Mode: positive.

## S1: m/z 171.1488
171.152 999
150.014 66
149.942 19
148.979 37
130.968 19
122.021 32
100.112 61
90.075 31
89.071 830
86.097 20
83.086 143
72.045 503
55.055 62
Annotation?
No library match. Formula candidates: C9H19N2O+, score 0.62. The first would be C9H18N2O as [M+H]+. If C9H19N2O+: fragments: 100.112 C6H14N+, 89.071 C3H9N2O+, 83.086 C6H11+, 72.045 C3H6NO+, 55.055 C4H7+. Elutes at 5.1 min.

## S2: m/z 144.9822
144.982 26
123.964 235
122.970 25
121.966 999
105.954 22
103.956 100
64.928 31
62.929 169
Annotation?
Likely inorganic or metal-containing ion. Elutes at 5.2 min.

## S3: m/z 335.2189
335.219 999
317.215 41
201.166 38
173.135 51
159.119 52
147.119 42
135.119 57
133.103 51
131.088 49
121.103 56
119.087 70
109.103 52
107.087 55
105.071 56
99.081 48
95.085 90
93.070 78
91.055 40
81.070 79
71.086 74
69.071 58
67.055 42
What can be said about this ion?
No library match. Formula: undetermined. Low-mass fragments fit 107.087 C8H11+, 105.071 C8H9+, 99.081 C6H11O+, 95.085 C7H11+, 93.070 C7H9+, 91.055 C7H7+, 81.070 C6H9+, 71.086 C5H11+, 69.071 C5H9+, 67.055 C5H7+. Commonly read as 91.055 (benzyl or tropylium), though other structures fit. Elutes at 4.9 min.

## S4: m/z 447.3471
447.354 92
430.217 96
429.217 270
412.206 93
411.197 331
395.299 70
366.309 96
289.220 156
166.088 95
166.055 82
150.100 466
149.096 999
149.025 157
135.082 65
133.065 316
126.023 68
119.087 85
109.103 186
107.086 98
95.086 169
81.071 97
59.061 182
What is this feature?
Best ion formula, uncertain: C28H47O4+. A better scan would help confirm this. Elutes at 5.0 min.

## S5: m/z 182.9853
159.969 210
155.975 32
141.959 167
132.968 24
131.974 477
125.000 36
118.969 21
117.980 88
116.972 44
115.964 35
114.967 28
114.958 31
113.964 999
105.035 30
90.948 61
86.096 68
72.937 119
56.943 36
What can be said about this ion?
Likely inorganic or metal-containing ion. Elutes at 5.2 min.

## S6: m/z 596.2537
480.277 129
464.281 260
463.270 319
462.267 984 C22H40NO9+
338.255 197
337.252 756 C24H33O+
320.246 126
319.241 361 C24H31+
227.183 119 C14H27S+
227.143 295 C16H19O+
225.164 94 C17H21+
213.164 155 C16H21+
209.133 324 C16H17+
208.064 261 C7H14NO4S+
199.148 169 C15H19+
184.073 166 C9H12O4+•
159.117 147 C12H15+
126.022 999 C2H8NO3S+
104.107 285 C5H14NO+
87.044 254 C4H7O2+
86.097 135 C5H12N+
81.070 92 C6H9+
Identity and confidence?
[M+H]+ of C26H45NO10S2; a weak lead is 3-Sulfocholyltaurine, CC(CCC(=O)NCCS(=O)(=O)O)C1CCC2C3C(O)CC4CC(OS(=O)(=O)O)CCC4(C)C3CC(O)C12C or something close to it. Elutes at 5.2 min.
Candidates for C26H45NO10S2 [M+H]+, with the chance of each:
3-Sulfocholyltaurine, CC(CCC(=O)NCCS(=O)(=O)O)C1CCC2C3C(O)CC4CC(OS(=O)(=O)O)CCC4(C)C3CC(O)C12C (0.40)
CC(CCC(=O)NCCS(=O)(=O)O)C1CCC2C3C(OS(=O)(=O)O)CC4CC(O)CCC4(C)C3CC(O)C12C (0.13)
CC(CCC(=O)NCCS(=O)(=O)O)C1CCC2C3C(OS(=O)(=O)O)C(O)C4CC(O)CCC4(C)C3CCC12C (0.06)
other (0.41)

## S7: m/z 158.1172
158.117 170 precursor
153.957 58
146.961 113
135.971 36
135.947 56
131.974 81
130.124 44
128.951 123
125.962 35
117.960 84
114.129 52 C7H16N+ loss of CO2
113.964 91
113.115 101
112.112 999 C7H14N+ loss of CH2O2
112.076 85 C6H10NO+ loss of C2H6O
102.055 158 C4H8NO2+ loss of C4H8
86.096 403 C5H12N+ loss of C3H4O2
72.081 91 C4H10N+ loss of C4H6O2
70.066 59 C4H8N+ loss of C4H8O2
69.070 150 C5H9+ loss of C3H7NO2
56.050 181 C3H6N+
55.935 133
Identity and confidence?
C8H16NO2+; most likely C8H15NO2 as [M+H]+. No structure assigned. Elutes at 5.1 min.
Candidates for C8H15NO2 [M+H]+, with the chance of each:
2-methyl-4-(2-methylpropyl)-1,3-oxazolidin-5-one, CC(C)CC1NC(C)OC1=O (0.09)
2-(ethenylamino)-4-methylpentanoic acid, C=CNC(CC(C)C)C(=O)O (0.05)
other (0.86)

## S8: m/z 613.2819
516.300 65 C26H46NO7S+ loss of H3NO3S
499.301 57
498.287 185
481.283 94
480.277 319 C22H42NO10+
464.279 74
463.270 296
462.267 999 C22H40NO9+
338.256 135
337.252 474
320.246 68
319.242 227
241.199 60 C15H29S+
227.182 63 C14H27S+
227.143 167 C16H19O+
213.164 85 C16H21+
209.133 155
208.064 104 C7H14NO4S+
199.148 78 C15H19+
185.135 51 C11H21S+
159.117 84 C12H15+
126.024 445 C5H6N2S+•
Annotation?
[M+NH4]+ of C26H45NO10S2; a weak lead is 3-Sulfocholyltaurine, CC(CCC(=O)NCCS(=O)(=O)O)C1CCC2C3C(O)CC4CC(OS(=O)(=O)O)CCC4(C)C3CC(O)C12C or something close to it. Class: Steroids and steroid derivatives. Elutes at 5.1 min.
Candidates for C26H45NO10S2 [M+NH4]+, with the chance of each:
3-Sulfocholyltaurine, CC(CCC(=O)NCCS(=O)(=O)O)C1CCC2C3C(O)CC4CC(OS(=O)(=O)O)CCC4(C)C3CC(O)C12C (0.28)
CC(CCC(=O)NCCS(=O)(=O)O)C1CCC2C3C(OS(=O)(=O)O)CC4CC(O)CCC4(C)C3CC(O)C12C (0.14)
CC(CCC(=O)NCCS(=O)(=O)O)C1CCC2C3C(O)CC4CC(O)CCC4(C)C3CC(OS(=O)(=O)O)C12C (in silico) (0.03)
other (0.55)

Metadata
Organism: Mus musculus
Acquired on: Q-Exactive
Preparation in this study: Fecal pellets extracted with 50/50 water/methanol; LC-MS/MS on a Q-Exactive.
Sample: cage: 4; medium: high-fat diet; latitude and longitude as deposited: 32.84 N, 117.26 W; time: collection 7; setting: On counter; extract: 50/50 water/methanol; treatment: room air control; dose: 8 weeks; genotype: LDLR knockout; material: feces
Data set: Mouse Fecal Metabolites
